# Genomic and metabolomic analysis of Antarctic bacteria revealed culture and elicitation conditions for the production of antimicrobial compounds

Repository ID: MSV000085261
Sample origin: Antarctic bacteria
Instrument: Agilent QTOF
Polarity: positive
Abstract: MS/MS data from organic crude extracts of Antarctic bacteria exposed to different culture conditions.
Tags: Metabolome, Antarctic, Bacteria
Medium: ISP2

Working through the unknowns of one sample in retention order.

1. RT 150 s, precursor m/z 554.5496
strong (>30%): 57.069 [C4H9+] 70.065 71.085 [C5H11+] 88.075
medium (5-30%): 55.053 [C4H7+] 85.101 [C6H13+] 58.072 69.068 [C5H9+] 102.093 58.064 73.029 [C3H5O2+] 67.054 [C5H7+] 55.014 109.100 [C8H13+] 95.082
weak (<5%): 83.084 [C6H11+] 186.083 72.088
ID: Best ion formula, uncertain: C35H72NO3+. Estimated probability 0.88.

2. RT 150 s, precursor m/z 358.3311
strong (>30%): 87.043 [C4H7O2+] 70.064 [C4H8N+] 57.070 [C4H9+]
medium (5-30%): 55.056 [C4H7+] 68.048 88.073 85.031 88.083 229.061 71.049 [C4H7O+] 118.064 58.074 79.050 58.063 255.133 255.073 142.069 108.058
ID: Best ion formula, uncertain: C21H44NO3+. A better scan would help confirm this. Estimated probability 0.79.

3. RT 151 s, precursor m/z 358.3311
strong (>30%): 87.043 [C4H7O2+] 57.069 [C4H9+] 70.064 [C4H8N+]
medium (5-30%): 91.058 77.040 [C6H5+] 88.074 [C4H10NO+] 115.077 130.061 58.064 [C3H8N+] 55.055 [C4H7+] 71.069 122.024 86.063 74.055 318.233 103.051 68.050 [C4H6N+]
weak (<5%): 128.061
ID: C21H44NO3+; most likely C21H43NO3 as [M+H]+. No structure assigned. Estimated probability 0.87.

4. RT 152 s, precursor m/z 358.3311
strong (>30%): 87.043 [C4H7O2+] 70.064 [C4H8N+]
medium (5-30%): 57.070 [C4H9+] 88.046 88.077 [C4H10NO+] 130.060 56.051 229.086
weak (<5%): 58.061 141.070 65.038 55.055 339.204
ID: C21H44NO3+; most likely C21H43NO3 as [M+H]+. No structure assigned. Estimated probability 0.88.

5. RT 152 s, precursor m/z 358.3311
strong (>30%): 87.044 [C4H7O2+] 57.069 [C4H9+]
medium (5-30%): 70.065 [C4H8N+] 127.046 56.049 [C3H6N+] 88.074 [C4H10NO+] 55.038 118.070 69.069 [C5H9+]
weak (<5%): 322.102 91.055 127.069 55.052
ID: C21H44NO3+; most likely C21H43NO3 as [M+H]+. No structure assigned. Estimated probability 0.85.

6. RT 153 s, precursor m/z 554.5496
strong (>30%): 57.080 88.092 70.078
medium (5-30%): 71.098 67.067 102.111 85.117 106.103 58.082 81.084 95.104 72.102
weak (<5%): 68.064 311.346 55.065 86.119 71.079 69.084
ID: Best ion formula, uncertain: C35H72NO3+. A better scan would help confirm this. Some main peaks are unassigned, so the spectrum may be mixed.

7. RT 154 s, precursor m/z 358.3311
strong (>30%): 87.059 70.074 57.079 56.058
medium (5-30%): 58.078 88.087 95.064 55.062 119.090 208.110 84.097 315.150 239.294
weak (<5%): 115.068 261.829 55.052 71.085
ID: Best ion formula, uncertain: C21H44NO3+. A better scan would help confirm this. Some main peaks are unassigned, so the spectrum may be mixed.

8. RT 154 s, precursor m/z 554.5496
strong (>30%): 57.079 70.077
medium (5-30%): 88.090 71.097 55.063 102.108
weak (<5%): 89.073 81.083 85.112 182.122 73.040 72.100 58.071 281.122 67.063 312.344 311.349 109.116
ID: Best ion formula, uncertain: C35H72NO3+. A better scan would help confirm this. Some main peaks are unassigned, so the spectrum may be mixed.

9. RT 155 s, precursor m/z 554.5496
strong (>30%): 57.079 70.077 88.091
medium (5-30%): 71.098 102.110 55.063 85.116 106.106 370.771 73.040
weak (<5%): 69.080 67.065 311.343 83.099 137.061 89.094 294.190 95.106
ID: Best ion formula, uncertain: C35H72NO3+. A better scan would help confirm this. Some main peaks are unassigned, so the spectrum may be mixed.

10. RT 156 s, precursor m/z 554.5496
strong (>30%): 57.069 [C4H9+] 70.065 88.076
medium (5-30%): 55.055 [C4H7+] 71.084 [C5H11+] 85.100 [C6H13+] 102.090 106.084
weak (<5%): 69.069 [C5H9+] 67.052 [C5H7+] 81.070 [C6H9+] 95.084 270.271 424.332 551.473 89.057 56.058 74.059
ID: Best ion formula, uncertain: C35H72NO3+. Estimated probability 0.88.

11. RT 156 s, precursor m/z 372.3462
strong (>30%): 57.070 [C4H9+]
medium (5-30%): 81.072 70.063 67.054 [C5H7+] 91.053 [C7H7+] 58.074 129.090 [C7H13O2+] 88.074 [C4H10NO+] 93.072 105.067 79.053 [C6H7+] 55.052 85.061 109.060 87.046 117.072
weak (<5%): 77.040 55.019
ID: The ion is C22H46NO3+. Likely class: Fatty Acyls. A better scan would help confirm this. Estimated probability 0.97.

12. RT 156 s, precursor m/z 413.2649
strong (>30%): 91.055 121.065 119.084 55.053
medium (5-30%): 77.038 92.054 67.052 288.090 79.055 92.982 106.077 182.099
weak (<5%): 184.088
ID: Ranked ion formulas (unconfirmed): C19H42O7P+, score 0.21. Low-mass fragments fit 79.055 C6H7+, 55.053 C4H7+.

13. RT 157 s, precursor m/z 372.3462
strong (>30%): 57.069 [C4H9+]
medium (5-30%): 91.053 [C7H7+] 79.053 [C6H7+] 67.053 [C5H7+] 70.064 [C4H8N+] 81.069 [C6H9+] 95.084 [C7H11+] 58.072 77.039 [C6H5+] 55.053 [C4H7+] 73.028 [C3H5O2+]
weak (<5%): 129.089 102.091 [C5H12NO+] 178.070 93.066 85.064 88.075 104.060
ID: The ion is C22H46NO3+. A better scan would help confirm this. Estimated probability 0.97.

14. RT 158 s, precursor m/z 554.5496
strong (>30%): 57.069 [C4H9+] 70.065
medium (5-30%): 71.085 [C5H11+] 88.074 73.028 [C3H5O2+] 85.102 [C6H13+] 102.090 69.070 [C5H9+] 83.086 [C6H11+] 106.086 67.054 [C5H7+] 283.259
weak (<5%): 95.082 311.293 81.069 340.848 91.057 270.271
ID: Best ion formula, uncertain: C35H72NO3+. Estimated probability 0.88.

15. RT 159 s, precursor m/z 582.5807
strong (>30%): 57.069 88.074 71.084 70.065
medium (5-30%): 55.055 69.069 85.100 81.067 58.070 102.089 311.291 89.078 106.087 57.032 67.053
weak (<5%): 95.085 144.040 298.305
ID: Ranked ion formulas (unconfirmed): C37H76NO3+, score 0.78. The first would be C37H75NO3 as [M+H]+. Assuming C37H76NO3+: peaks explained: 311.291 C20H39O2+, 106.087 C4H12NO2+, 102.089 C5H12NO+, 95.085 C7H11+, 88.074 C4H10NO+, 85.100 C6H13+, 71.084 C5H11+, 70.065 C4H8N+, 69.069 C5H9+, 67.053 C5H7+, 57.069 C4H9+, 57.032 C3H5O+, 55.055 C4H7+.

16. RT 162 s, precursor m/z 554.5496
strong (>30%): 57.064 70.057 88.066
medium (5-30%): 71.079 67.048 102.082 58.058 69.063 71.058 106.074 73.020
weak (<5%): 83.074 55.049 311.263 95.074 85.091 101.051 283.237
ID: Best ion formula, uncertain: C35H72NO3+. A better scan would help confirm this. Some main peaks are unassigned, so the spectrum may be mixed.

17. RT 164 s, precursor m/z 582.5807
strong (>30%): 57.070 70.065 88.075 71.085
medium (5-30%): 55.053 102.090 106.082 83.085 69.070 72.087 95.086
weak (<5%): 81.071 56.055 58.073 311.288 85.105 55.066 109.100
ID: Ranked ion formulas (unconfirmed): C37H76NO3+, score 0.80. The first would be C37H75NO3 as [M+H]+. Assuming C37H76NO3+: main product ions: 102.090 C5H12NO+, 95.086 C7H11+, 88.075 C4H10NO+, 83.085 C6H11+, 81.071 C6H9+, 71.085 C5H11+, 70.065 C4H8N+, 69.070 C5H9+, 57.070 C4H9+, 55.053 C4H7+.

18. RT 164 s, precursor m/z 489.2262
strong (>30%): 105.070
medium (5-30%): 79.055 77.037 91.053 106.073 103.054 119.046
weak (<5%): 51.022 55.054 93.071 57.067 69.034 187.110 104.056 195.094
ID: Low-mass fragments fit 105.070 C8H9+, 103.054 C8H7+, 79.055 C6H7+.

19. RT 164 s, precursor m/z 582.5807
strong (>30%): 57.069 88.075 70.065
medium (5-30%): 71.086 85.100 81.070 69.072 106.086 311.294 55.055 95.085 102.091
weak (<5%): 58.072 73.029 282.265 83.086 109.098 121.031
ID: Ranked ion formulas (unconfirmed): C37H76NO3+, score 0.71. The first would be C37H75NO3 as [M+H]+. Assuming C37H76NO3+: fragments: 311.294 C20H39O2+, 106.086 C4H12NO2+, 102.091 C5H12NO+, 95.085 C7H11+, 88.075 C4H10NO+, 85.100 C6H13+, 81.070 C6H9+, 73.029 C3H5O2+, 71.086 C5H11+, 70.065 C4H8N+, 57.069 C4H9+, 55.055 C4H7+.

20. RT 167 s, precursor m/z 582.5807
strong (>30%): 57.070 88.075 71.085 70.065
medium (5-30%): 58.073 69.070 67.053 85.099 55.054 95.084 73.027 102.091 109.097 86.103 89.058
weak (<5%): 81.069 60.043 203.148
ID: Ranked ion formulas (unconfirmed): C37H76NO3+, score 0.77. The first would be C37H75NO3 as [M+H]+. Assuming C37H76NO3+: assigned ions: 102.091 C5H12NO+, 95.084 C7H11+, 88.075 C4H10NO+, 81.069 C6H9+, 73.027 C3H5O2+, 71.085 C5H11+, 70.065 C4H8N+, 69.070 C5H9+, 67.053 C5H7+, 57.070 C4H9+, 55.054 C4H7+.

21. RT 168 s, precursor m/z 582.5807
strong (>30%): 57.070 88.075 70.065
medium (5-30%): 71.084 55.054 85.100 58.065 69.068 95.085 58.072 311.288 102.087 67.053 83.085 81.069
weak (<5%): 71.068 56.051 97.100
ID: Ranked ion formulas (unconfirmed): C37H76NO3+, score 0.76. The first would be C37H75NO3 as [M+H]+. Assuming C37H76NO3+: fragment formulas: 97.100 C7H13+, 95.085 C7H11+, 88.075 C4H10NO+, 85.100 C6H13+, 83.085 C6H11+, 81.069 C6H9+, 71.084 C5H11+, 70.065 C4H8N+, 69.068 C5H9+, 67.053 C5H7+, 58.065 C3H8N+, 57.070 C4H9+, 55.054 C4H7+.

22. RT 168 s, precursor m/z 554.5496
strong (>30%): 57.070 [C4H9+] 70.065 88.076
medium (5-30%): 71.085 [C5H11+] 55.053 [C4H7+] 102.090 58.072 67.054 [C5H7+] 85.100 [C6H13+] 69.070 [C5H9+]
weak (<5%): 81.071 [C6H9+] 83.084 [C6H11+] 106.088 136.060 89.078 71.063 73.028 57.033
ID: Best ion formula, uncertain: C35H72NO3+. Estimated probability 0.88.

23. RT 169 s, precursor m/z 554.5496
strong (>30%): 57.070 [C4H9+] 88.076 70.065 71.085 [C5H11+]
medium (5-30%): 85.101 [C6H13+] 55.054 [C4H7+] 69.070 [C5H9+] 58.073 102.089 136.060 95.084 [C7H11+] 73.027 [C3H5O2+]
weak (<5%): 312.296 67.054 [C5H7+] 56.048 72.081 81.074 89.080
ID: Best ion formula, uncertain: C35H72NO3+. Estimated probability 0.88.

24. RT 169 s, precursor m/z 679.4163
strong (>30%): 219.171 [C13H24NaO+] 163.111 [C11H15O+] 271.130 133.059 57.071 [C4H9+] 162.089 156.077 105.067
medium (5-30%): 144.075 274.080 71.050 [C4H7O+] 176.058 502.679 263.076 [C10H15O8+] 115.051 89.057 184.066 164.120
ID: Best ion formula, uncertain: C39H60NaO8+. Estimated probability 0.58.
Ranked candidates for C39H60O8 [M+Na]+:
  CC(C)(C)c1cc(CCC(=O)OCC(CO)(CO)COC(=O)CCc2cc(C(C)(C)C)c(O)c(C(C)(C)C)c2)cc(C(C)(C)C)c1O, p=0.38
  other, p=0.62

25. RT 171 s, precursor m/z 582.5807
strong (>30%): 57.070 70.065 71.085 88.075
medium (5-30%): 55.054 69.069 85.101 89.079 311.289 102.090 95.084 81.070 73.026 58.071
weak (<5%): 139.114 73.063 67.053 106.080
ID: Ranked ion formulas (unconfirmed): C37H76NO3+, score 0.79. The first would be C37H75NO3 as [M+H]+. Assuming C37H76NO3+: peaks explained: 102.090 C5H12NO+, 95.084 C7H11+, 88.075 C4H10NO+, 85.101 C6H13+, 81.070 C6H9+, 71.085 C5H11+, 70.065 C4H8N+, 69.069 C5H9+, 57.070 C4H9+, 55.054 C4H7+.
